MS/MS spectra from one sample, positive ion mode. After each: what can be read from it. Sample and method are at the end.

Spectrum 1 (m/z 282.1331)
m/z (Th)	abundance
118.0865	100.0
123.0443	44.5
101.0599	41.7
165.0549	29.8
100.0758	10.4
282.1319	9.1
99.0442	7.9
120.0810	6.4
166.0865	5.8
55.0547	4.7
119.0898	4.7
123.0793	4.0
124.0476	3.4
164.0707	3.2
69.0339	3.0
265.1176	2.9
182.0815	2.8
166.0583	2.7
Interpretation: Ion formula probably C14H20NO5+. Eluted at 0.6 min.
Candidates for C14H19NO5 [M+H]+, with the chance of each: CC(C)C(NC(=O)CCc1ccc(O)c(O)c1)C(=O)O (in silico) (0.11) | something else (0.89)

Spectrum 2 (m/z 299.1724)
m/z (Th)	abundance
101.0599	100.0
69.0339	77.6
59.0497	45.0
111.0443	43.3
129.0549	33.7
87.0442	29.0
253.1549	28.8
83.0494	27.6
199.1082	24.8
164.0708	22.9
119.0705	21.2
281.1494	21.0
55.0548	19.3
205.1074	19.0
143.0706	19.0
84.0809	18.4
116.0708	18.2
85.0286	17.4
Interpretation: Ion formula probably C13H23N4O4+. A better scan would help confirm this. Eluted at 0.5 min.

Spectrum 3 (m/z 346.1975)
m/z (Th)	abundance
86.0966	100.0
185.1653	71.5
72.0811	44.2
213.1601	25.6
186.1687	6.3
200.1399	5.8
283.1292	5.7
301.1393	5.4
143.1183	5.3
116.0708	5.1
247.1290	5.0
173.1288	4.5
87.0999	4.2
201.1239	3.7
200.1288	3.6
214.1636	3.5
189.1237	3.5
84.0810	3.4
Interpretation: C15H28N3O6+; most likely C15H27N3O6 as [M+H]+. No structure assigned. Likely class: Polypeptides. Eluted at 0.6 min.
Candidates for C15H27N3O6 [M+H]+, with the chance of each: Val-Leu-Asp, CC(C)CC(NC(=O)C(N)C(C)C)C(=O)NC(CC(=O)O)C(=O)O (0.11) | Val-Ile-Asp, CCC(C)C(NC(=O)C(N)C(C)C)C(=O)NC(CC(=O)O)C(=O)O (0.05) | Leu-Val-Asp, CC(C)CC(N)C(=O)NC(C(=O)NC(CC(=O)O)C(=O)O)C(C)C (0.03) | something else (0.81)

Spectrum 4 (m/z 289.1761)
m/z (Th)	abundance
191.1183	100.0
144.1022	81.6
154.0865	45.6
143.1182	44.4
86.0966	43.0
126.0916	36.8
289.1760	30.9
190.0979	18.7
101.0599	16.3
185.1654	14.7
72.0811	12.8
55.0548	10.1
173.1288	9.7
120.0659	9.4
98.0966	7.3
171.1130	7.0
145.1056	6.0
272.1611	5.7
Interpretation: C13H25N2O5+; most likely C13H24N2O5 as [M+H]+. No structure assigned. Likely class: Carboxylic acids and derivatives. A better scan would help confirm this. Eluted at 0.6 min.

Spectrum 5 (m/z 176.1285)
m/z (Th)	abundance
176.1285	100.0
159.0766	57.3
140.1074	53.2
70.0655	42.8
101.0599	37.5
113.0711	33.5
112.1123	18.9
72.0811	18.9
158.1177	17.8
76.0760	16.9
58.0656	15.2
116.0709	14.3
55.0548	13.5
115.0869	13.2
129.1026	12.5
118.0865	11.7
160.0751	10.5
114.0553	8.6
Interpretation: C8H18NO3+; most likely C8H17NO3 as [M+H]+. No structure assigned. Eluted at 0.4 min.
Candidates for C8H17NO3 [M+H]+, with the chance of each: 5-(2-hydroxypropylamino)pentanoic acid, CC(O)CNCCCCC(=O)O (0.33) | 5-(1-hydroxypropan-2-ylamino)pentanoic acid, CC(CO)NCCCCC(=O)O (0.06) | something else (0.61)

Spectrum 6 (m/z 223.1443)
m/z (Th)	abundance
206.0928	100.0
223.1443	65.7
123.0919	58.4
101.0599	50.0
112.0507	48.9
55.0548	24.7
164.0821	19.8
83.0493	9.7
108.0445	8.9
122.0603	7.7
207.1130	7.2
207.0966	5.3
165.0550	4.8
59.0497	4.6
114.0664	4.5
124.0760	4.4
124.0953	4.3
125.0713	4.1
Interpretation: The ion is C12H19N2O2+. Eluted at 0.5 min.

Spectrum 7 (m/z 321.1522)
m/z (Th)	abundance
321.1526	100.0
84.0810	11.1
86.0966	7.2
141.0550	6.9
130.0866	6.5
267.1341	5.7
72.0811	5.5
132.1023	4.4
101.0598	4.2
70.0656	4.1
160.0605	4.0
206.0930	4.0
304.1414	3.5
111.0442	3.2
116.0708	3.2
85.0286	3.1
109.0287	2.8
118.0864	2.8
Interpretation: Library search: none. No confident formula. Low-mass fragments fit 141.0550 C7H9O3+, 86.0966 C5H12N+, 84.0810 C5H10N+. Commonly read as 86.0966 (leucine or isoleucine immonium), 84.0810 (lysine or pipecolate immonium), though other structures fit. Eluted at 0.5 min.

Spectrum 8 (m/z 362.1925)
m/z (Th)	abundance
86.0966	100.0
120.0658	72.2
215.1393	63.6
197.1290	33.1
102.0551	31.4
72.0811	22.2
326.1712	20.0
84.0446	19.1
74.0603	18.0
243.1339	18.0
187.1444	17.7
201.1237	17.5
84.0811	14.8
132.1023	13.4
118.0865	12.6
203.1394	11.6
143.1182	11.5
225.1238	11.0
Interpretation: Tentatively Leu-Thr-Glu, CC(C)CC(N)C(=O)NC(C(=O)NC(CCC(=O)O)C(=O)O)C(C)O or a related isomer (C15H27N3O7, [M+H]+). Likely class: Polypeptides. Eluted at 0.6 min.
Candidates for C15H27N3O7 [M+H]+, with the chance of each: Leu-Glu-Thr, CC(C)CC(N)C(=O)NC(CCC(=O)O)C(=O)NC(C(=O)O)C(C)O (0.09) | Ile-Glu-Thr, CCC(C)C(N)C(=O)NC(CCC(=O)O)C(=O)NC(C(=O)O)C(C)O (0.05) | Leu-Thr-Glu, CC(C)CC(N)C(=O)NC(C(=O)NC(CCC(=O)O)C(=O)O)C(C)O (0.04) | something else (0.82)

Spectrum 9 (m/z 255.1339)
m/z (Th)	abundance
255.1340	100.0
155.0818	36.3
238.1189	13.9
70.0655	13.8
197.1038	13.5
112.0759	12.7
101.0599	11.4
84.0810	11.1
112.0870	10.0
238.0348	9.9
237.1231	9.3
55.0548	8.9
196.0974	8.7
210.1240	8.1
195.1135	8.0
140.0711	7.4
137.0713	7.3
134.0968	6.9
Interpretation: Ion formula probably C12H19N2O4+. Eluted at 0.5 min.

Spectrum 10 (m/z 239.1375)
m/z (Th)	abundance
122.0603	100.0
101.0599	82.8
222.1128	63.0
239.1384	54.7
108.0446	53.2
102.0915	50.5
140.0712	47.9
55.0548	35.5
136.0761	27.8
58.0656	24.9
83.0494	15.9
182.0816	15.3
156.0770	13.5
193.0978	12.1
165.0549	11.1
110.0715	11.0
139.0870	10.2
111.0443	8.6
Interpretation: Ion formula probably C10H20N2NaO3+. A better scan would help confirm this. Eluted at 0.5 min.

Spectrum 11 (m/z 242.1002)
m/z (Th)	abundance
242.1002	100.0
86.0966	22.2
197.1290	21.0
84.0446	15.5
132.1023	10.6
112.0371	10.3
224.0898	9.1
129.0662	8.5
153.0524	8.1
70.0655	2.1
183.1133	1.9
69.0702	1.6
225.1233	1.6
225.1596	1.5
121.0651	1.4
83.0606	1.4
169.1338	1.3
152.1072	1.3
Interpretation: Tentatively pantothenic acid, CC(C)(CO)C(O)C(=O)NCCC(=O)O (C9H17NO5, [M+Na]+). Eluted at 0.6 min.
Candidates for C9H17NO5 [M+Na]+, with the chance of each: pantothenic acid, CC(C)(CO)C(O)C(=O)NCCC(=O)O (0.60) | something else (0.40)

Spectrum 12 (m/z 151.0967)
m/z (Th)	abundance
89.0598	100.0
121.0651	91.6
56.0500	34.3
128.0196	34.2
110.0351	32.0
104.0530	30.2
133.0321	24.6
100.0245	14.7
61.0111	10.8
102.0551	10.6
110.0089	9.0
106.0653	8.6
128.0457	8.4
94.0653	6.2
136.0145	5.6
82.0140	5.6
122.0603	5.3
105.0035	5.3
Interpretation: Tentatively Triethylene glycol, OCCOCCOCCO (C6H14O4, [M+H]+). Some main peaks are unassigned, so the spectrum may be mixed. Eluted at 0.4 min.

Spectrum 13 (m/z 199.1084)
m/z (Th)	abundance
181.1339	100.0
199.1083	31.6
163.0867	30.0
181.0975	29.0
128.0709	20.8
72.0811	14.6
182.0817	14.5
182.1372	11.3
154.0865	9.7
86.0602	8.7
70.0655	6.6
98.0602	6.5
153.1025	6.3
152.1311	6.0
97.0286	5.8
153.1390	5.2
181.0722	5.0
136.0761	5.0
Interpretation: C9H15N2O3+; most likely C9H14N2O3 as [M+H]+. No structure assigned. Eluted at 0.4 min.

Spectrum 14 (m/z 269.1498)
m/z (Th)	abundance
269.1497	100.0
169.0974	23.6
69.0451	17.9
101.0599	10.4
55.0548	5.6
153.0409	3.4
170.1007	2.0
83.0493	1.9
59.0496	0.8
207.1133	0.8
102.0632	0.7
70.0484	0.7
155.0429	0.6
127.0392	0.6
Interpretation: Ion formula probably C13H21N2O4+. Eluted at 0.6 min.
Candidates for C13H21N2O4 [M]+, with the chance of each: O=C(O)CCCCn1cc[n+](CCCCC(=O)O)c1 (in silico) (0.17) | something else (0.83)

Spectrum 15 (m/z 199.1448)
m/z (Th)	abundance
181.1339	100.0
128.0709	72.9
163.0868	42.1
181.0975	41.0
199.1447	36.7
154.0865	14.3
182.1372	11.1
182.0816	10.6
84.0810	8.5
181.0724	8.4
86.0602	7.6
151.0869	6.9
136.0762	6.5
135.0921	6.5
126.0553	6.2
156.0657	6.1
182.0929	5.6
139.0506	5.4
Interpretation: C10H19N2O2+; most likely C10H18N2O2 as [M+H]+. No structure assigned. Eluted at 0.4 min.

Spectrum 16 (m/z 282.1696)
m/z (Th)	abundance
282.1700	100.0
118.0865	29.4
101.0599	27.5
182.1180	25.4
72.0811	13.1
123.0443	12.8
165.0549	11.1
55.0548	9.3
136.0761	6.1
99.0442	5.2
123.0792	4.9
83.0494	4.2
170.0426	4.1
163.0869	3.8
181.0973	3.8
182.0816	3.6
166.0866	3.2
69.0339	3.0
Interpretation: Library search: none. Candidate ion formulas, none certain: C15H24NO4+ 0.16. Low-mass fragments fit 118.0865 C5H12NO2+, 101.0599 C5H9O2+, 72.0811 C4H10N+. Eluted at 0.6 min.

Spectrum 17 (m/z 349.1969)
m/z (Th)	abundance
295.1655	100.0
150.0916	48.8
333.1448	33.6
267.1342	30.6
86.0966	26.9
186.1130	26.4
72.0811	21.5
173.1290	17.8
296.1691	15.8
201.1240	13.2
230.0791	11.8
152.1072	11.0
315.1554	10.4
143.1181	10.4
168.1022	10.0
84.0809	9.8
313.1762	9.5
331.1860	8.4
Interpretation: C15H29N2O7+; most likely C15H28N2O7 as [M+H]+. No structure assigned. Likely class: Carboxylic acids and derivatives. Eluted at 0.6 min.

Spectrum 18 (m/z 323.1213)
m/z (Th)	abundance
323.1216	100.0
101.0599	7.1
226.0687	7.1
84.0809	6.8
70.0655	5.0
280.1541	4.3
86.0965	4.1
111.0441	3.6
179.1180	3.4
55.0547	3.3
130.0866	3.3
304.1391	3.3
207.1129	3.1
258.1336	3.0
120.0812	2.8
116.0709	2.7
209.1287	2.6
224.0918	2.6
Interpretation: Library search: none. No confident formula. Low-mass fragments fit 101.0599 C5H9O2+, 84.0809 C5H10N+, 70.0655 C4H8N+. Commonly read as 84.0809 (lysine or pipecolate immonium), 70.0655 (proline immonium), though other structures fit. Eluted at 0.6 min.

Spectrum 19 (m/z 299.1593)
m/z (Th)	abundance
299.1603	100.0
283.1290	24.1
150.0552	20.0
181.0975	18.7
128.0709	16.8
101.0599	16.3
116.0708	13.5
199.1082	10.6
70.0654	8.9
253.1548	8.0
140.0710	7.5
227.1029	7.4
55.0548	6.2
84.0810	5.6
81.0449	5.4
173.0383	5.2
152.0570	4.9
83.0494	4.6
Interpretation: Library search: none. No confident formula. Losses from the precursor: CH2O2 to 253.1548. Low-mass fragments fit 128.0709 C6H10NO2+, 116.0708 C5H10NO2+, 101.0599 C5H9O2+. Eluted at 0.5 min.

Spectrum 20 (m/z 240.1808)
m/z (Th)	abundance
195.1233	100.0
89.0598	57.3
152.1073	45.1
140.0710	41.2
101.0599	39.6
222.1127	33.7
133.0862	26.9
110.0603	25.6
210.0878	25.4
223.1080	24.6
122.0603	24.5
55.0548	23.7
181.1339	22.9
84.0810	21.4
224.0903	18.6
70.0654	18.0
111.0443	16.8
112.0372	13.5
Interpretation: The ion is C10H26NO5+. Likely class: Organooxygen compounds. A better scan would help confirm this. Eluted at 0.6 min.

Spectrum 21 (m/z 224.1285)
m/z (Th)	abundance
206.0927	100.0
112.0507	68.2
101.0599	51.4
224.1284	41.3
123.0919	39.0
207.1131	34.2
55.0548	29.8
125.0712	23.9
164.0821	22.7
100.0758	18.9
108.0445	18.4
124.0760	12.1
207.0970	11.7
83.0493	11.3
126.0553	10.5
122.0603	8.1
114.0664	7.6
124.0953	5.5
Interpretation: The ion is C12H18NO3+. A better scan would help confirm this. Eluted at 0.4 min.

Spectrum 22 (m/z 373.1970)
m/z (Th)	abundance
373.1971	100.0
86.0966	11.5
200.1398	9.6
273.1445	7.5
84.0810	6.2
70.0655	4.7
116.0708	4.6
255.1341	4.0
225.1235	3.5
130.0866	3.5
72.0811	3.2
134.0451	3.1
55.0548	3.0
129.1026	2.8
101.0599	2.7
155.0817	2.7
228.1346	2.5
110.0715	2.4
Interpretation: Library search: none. No confident formula. Low-mass fragments fit 86.0966 C5H12N+, 84.0810 C5H10N+, 70.0655 C4H8N+. Commonly read as 86.0966 (leucine or isoleucine immonium), 84.0810 (lysine or pipecolate immonium), 70.0655 (proline immonium), though other structures fit. Eluted at 0.5 min.

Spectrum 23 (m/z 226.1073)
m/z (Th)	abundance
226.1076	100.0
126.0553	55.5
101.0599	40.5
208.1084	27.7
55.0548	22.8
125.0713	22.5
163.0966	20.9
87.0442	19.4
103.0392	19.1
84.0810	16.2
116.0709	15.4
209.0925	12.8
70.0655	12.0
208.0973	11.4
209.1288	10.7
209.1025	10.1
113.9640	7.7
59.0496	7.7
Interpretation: Ion formula probably C11H16NO4+. Eluted at 0.6 min.

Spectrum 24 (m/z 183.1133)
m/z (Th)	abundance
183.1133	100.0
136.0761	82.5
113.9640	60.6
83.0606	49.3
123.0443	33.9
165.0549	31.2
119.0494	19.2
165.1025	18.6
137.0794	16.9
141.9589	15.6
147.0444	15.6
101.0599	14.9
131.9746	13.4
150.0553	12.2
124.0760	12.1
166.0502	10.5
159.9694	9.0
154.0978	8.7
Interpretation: Ion formula probably C9H15N2O2+. A better scan would help confirm this. Eluted at 0.5 min.

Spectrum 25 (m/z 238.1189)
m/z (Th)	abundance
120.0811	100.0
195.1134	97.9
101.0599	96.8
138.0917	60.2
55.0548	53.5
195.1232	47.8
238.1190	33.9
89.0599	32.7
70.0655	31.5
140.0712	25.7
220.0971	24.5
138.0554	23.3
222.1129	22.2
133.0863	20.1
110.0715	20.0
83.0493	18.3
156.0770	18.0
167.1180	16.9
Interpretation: C11H16N3O3+; most likely C11H15N3O3 as [M+H]+. No structure assigned. Eluted at 0.6 min.

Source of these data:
Species: Homo sapiens
Mass spectrometer: Q Exactive
Study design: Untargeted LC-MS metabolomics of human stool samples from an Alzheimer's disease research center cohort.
Material: stool
Title: U19 Stanford ADRC Samples
